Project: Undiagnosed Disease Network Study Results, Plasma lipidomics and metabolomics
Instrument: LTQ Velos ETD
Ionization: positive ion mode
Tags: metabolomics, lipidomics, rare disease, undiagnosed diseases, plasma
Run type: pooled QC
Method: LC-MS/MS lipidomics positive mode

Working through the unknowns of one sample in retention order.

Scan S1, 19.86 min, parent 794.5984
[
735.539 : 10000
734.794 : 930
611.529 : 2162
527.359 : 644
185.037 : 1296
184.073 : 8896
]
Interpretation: Best ion formula, uncertain: C46H83NO7P+. The selected precursor is its M+2 isotope peak.

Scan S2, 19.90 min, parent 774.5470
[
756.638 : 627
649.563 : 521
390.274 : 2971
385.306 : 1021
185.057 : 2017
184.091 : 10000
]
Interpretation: Best ion formula, uncertain: C45H77NO7P+. A better scan would help confirm this. Some main peaks are unassigned, so the spectrum may be mixed.

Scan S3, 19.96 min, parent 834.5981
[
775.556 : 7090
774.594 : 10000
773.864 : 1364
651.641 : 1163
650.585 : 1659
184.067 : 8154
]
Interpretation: Best ion formula, uncertain: C48H85NO8P+.

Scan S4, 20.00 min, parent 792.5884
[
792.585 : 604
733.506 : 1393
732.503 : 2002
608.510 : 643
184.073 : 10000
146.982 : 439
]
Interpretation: Probably PC O-38:6, C46H82NO7P, as [M+H]+.
Fragment ions: 792.585 = precursor | 184.073 = C5H15NO4P+

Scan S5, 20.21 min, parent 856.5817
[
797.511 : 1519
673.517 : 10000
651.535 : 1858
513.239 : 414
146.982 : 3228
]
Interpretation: Tentatively the lipid PC 40:6 (C48H84NO8P, [M+Na]+).
Fragment ions: 797.511 = C45H75NaO8P+ (C3H9N lost) | 513.239 = C27H39NaO6P+ | 146.982 = C2H5NaO4P+

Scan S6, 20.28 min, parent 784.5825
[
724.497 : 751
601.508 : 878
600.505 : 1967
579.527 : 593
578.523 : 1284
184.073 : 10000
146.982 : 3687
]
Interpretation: Ion C44H83NO8P+, likely [M+H]+ of C44H82NO8P; structure open. A better scan would help confirm this.
Fragment ions: 184.073 = C5H15NO4P+

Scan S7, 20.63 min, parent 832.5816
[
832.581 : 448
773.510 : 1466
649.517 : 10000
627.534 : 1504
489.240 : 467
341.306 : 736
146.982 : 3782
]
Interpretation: Tentatively the lipid PC 38:4 (C46H84NO8P, [M+Na]+).
Fragment ions: 832.581 = precursor | 773.510 = C43H75NaO8P+ (C3H9N lost) | 489.240 = C25H39NaO6P+ | 341.306 = C21H41O3+ | 146.982 = C2H5NaO4P+

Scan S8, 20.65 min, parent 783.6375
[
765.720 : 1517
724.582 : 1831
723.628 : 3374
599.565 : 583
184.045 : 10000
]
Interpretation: Probably SM 40:3;O2, C45H87N2O6P, as [M+H]+. A better scan would help confirm this.

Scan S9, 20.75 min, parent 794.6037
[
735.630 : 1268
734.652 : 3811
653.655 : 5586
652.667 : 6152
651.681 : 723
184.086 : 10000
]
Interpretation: Best ion formula, uncertain: C46H85NO7P+. A better scan would help confirm this. Some main peaks are unassigned, so the spectrum may be mixed.

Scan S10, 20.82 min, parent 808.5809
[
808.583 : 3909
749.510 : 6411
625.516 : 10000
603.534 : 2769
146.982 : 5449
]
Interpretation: Best ion formula, uncertain: C44H84NNaO8P+. Likely class: Glycerophospholipids.
Fragment ions: 808.583 = precursor | 749.510 = C41H75NaO8P+ (C3H9N lost) | 146.982 = C2H5NaO4P+

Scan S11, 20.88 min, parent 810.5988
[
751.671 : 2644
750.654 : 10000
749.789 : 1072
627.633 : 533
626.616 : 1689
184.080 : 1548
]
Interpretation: Best ion formula, uncertain: C46H85NO8P+. Some main peaks are unassigned, so the spectrum may be mixed.

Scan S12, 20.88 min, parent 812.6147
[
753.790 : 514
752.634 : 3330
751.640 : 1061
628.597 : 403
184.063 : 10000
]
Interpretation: Best ion formula, uncertain: C46H87NO8P+. A better scan would help confirm this.

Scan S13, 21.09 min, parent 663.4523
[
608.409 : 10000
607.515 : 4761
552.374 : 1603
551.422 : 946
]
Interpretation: Ion formula C42H64O4P+; adduct and structure open. A better scan would help confirm this.

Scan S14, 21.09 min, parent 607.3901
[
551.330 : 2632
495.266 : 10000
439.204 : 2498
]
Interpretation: Ion C38H56O4P+, likely [M+H]+ of C38H55O4P; structure open. Likely class: Organic phosphoric acids and derivatives.
Fragment ions: 551.330 = C34H48O4P+ (C4H8 lost) | 495.266 = C30H40O4P+ (C8H16 lost) | 439.204 = C26H32O4P+ (C12H24 lost)
Structure candidates for C38H55O4P [M+H]+, most likely first: CC(C)(C)c1ccc(OP(=O)(Oc2ccc(C(C)(C)C)cc2C(C)(C)C)Oc2ccc(C(C)(C)C)cc2C(C)(C)C)cc1 (in silico): 16% | (2-tert-butylphenyl) bis(2,4-ditert-butylphenyl) phosphate, CC(C)(C)c1ccc(OP(=O)(Oc2ccccc2C(C)(C)C)Oc2ccc(C(C)(C)C)cc2C(C)(C)C)c(C(C)(C)C)c1: 4% | none of these: 80%

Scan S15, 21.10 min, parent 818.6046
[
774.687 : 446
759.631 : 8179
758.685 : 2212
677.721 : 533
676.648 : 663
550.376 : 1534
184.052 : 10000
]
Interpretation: Best ion formula, uncertain: C48H85NO7P+. A better scan would help confirm this.
